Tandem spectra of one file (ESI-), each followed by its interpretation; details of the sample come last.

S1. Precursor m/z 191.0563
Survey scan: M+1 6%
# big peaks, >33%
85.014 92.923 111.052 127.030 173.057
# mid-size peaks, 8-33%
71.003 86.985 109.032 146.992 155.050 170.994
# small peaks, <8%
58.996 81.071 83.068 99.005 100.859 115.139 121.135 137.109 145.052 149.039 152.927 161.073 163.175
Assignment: Ion formula probably C7H11O6-. A better scan would help confirm this. Some main peaks are unassigned, so the spectrum may be mixed. tR 4120 s. CE 35.

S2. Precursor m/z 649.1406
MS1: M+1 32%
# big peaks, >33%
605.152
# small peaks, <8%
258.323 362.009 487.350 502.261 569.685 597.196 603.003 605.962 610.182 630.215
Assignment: Precursor loses CO2 to 605.152. Tentative formulas, best first: C29H29O17- (score 0.72, explains 41%). If right, neutral C29H30O17, [M-H]-. tR 4112 s. CE 35.

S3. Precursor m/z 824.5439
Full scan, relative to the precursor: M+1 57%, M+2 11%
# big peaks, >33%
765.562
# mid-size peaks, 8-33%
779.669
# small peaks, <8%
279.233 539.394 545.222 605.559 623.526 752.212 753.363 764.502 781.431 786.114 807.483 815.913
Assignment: Ion formula probably C45H79NO10P-. A better scan would help confirm this. Some main peaks are unassigned, so the spectrum may be mixed. tR 4124 s. CE 35.

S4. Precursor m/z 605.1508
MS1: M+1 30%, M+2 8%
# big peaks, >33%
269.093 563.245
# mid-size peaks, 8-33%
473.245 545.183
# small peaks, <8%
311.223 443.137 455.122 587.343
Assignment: Ion formula probably C28H29O15-. A better scan would help confirm this. Some main peaks are unassigned, so the spectrum may be mixed. tR 4104 s. CE 35.

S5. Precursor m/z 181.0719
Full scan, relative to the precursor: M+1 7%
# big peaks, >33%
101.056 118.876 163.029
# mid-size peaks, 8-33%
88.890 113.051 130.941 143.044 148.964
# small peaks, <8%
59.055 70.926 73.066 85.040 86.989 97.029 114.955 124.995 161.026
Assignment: Ion formula C6H13O6-; adduct and structure open. A better scan would help confirm this. Some main peaks are unassigned, so the spectrum may be mixed. tR 4105 s. CE 35.

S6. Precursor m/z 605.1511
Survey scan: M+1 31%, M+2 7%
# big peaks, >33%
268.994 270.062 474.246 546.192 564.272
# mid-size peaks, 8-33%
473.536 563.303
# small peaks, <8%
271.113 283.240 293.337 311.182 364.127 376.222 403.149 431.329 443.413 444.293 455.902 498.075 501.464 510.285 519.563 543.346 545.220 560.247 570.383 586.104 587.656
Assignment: Ion formula probably C28H29O15-. A better scan would help confirm this. tR 4132 s. CE 35.

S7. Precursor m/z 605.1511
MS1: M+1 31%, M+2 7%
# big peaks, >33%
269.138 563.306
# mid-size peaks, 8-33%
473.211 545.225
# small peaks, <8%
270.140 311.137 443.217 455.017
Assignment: Ion formula probably C28H29O15-. A better scan would help confirm this. Some main peaks are unassigned, so the spectrum may be mixed. tR 4130 s. CE 35.

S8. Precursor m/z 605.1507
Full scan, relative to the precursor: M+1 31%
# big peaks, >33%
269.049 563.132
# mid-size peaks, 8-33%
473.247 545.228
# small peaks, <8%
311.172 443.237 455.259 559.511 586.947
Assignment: Ion formula probably C28H29O15-. Some main peaks are unassigned, so the spectrum may be mixed. tR 4100 s. CE 35.

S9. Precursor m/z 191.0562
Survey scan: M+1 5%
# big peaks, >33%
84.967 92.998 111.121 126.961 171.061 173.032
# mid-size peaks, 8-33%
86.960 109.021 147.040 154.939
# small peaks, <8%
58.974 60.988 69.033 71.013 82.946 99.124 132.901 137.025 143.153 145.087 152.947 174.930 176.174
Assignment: Ion formula probably C7H11O6-. A better scan would help confirm this. Some main peaks are unassigned, so the spectrum may be mixed. tR 4110 s. CE 35.

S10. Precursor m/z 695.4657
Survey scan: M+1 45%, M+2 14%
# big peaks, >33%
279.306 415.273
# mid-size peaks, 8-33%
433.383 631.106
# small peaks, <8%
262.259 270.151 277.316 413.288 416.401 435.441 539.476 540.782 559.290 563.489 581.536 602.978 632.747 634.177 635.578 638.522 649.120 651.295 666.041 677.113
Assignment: A weak lead: PA 36:4, C39H69O8P, [M-H]-. A better scan would help confirm this. tR 4094 s. CE 35.
Peak assignments: 279.306 = C20H39-

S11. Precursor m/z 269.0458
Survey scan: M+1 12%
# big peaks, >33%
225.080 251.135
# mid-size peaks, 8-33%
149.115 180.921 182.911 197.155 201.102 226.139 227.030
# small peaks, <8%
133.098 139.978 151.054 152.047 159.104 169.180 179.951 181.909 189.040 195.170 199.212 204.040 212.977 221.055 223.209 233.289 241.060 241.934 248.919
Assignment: Ion formula probably C15H9O5-. May be an in-source fragment. Some main peaks are unassigned, so the spectrum may be mixed. tR 4097 s. CE 35.

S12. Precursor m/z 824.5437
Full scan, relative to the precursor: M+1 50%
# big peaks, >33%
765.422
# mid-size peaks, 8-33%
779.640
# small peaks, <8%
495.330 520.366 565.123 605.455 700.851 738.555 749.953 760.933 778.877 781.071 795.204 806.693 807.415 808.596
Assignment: Ion formula probably C45H79NO10P-. Some main peaks are unassigned, so the spectrum may be mixed. tR 4128 s. CE 35.

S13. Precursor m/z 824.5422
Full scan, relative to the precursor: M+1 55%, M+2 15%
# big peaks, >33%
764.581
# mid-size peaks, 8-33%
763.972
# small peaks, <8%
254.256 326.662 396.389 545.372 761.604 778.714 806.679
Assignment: Ion formula probably C45H79NO10P-. A better scan would help confirm this. Some main peaks are unassigned, so the spectrum may be mixed. tR 4116 s. CE 35.

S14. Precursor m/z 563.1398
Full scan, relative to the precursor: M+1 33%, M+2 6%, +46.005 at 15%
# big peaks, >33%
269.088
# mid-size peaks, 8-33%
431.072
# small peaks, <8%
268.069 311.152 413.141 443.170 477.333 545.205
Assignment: Ion formula probably C26H27O14-. tR 4121 s. CE 35.
Candidates for C25H26O12 [M+HCOO]-, with the chance of each: 0.44 6'-Malonyl-3-Glu Medicarpin (NMR), COc1ccc2c(c1)OC1c3ccc(OC4OC(COC(=O)CC(=O)O)C(O)C(O)C4O)cc3OCC21 | 0.56 other
Peak assignments: 269.088 = C9H17O9-

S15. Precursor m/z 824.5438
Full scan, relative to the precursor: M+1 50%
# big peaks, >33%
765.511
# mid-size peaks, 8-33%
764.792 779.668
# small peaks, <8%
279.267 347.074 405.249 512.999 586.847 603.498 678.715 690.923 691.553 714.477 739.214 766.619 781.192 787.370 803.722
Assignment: Ion formula probably C45H79NO10P-. tR 4101 s. CE 35.
Peak assignments: 765.511 = C43H74O9P- (C2H5NO lost)

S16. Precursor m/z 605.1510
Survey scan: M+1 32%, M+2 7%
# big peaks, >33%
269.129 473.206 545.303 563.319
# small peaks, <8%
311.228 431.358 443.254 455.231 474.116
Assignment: Ion formula probably C28H29O15-. A better scan would help confirm this. Some main peaks are unassigned, so the spectrum may be mixed. tR 4134 s. CE 35.

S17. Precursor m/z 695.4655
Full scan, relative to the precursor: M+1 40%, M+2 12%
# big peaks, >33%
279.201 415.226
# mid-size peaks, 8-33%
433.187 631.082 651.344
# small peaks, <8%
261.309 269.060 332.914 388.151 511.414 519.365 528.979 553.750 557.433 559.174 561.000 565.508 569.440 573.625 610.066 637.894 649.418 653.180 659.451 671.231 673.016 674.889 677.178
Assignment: Ion formula probably C39H68O8P-. Some main peaks are unassigned, so the spectrum may be mixed. tR 4091 s. CE 35.

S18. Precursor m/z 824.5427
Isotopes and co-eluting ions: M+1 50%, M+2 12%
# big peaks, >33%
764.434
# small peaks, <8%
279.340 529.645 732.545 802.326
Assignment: Ion formula probably C45H79NO10P-. A better scan would help confirm this. Some main peaks are unassigned, so the spectrum may be mixed. tR 4119 s. CE 35.

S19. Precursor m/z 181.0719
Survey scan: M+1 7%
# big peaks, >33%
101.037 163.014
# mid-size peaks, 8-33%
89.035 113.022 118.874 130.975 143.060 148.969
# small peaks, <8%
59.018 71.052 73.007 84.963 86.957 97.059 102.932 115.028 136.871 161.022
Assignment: Ion formula probably C6H13O6-. A better scan would help confirm this. Some main peaks are unassigned, so the spectrum may be mixed. tR 4110 s. CE 35.

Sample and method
Listed for the study as a whole: Petroselinum crispum, blank sample
Acquired on: LTQ-FT (Thermo Fisher Scientific)
This injection: treatment: greenhouse grown, 34S labeled; cultivar: Paramount; tissue: shoot
Data set: LC-MS analysis of parsley
Repository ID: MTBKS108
